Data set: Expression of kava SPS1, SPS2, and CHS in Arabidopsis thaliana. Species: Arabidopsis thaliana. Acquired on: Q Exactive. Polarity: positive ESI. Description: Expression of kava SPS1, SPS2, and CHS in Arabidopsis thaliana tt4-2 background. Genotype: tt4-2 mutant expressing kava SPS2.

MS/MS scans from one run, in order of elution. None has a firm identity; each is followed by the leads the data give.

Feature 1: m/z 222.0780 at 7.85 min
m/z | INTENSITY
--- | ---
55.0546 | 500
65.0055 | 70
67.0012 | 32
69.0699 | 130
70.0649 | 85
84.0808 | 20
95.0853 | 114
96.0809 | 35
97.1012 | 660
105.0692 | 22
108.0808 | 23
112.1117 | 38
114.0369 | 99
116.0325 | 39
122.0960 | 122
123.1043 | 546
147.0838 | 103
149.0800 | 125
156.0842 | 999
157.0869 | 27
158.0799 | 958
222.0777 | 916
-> Low-mass fragments fit 97.1012 C7H13+, 69.0699 C5H9+, 55.0546 C4H7+.

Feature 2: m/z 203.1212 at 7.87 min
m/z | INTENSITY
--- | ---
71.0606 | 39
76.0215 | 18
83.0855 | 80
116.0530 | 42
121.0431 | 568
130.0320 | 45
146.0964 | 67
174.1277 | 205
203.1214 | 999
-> Likely formula C9H18N2OS ([M+H]+, ion C9H19N2OS+). This scan alone may not settle the call.

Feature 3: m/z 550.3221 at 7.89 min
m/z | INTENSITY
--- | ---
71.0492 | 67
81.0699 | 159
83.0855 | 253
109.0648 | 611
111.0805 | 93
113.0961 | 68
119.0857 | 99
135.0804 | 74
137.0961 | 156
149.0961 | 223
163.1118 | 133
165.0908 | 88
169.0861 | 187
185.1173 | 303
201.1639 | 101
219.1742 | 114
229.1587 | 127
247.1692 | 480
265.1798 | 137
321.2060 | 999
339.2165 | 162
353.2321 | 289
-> Likely formula C26H44O11 ([M+NH4]+, ion C26H48NO11+).
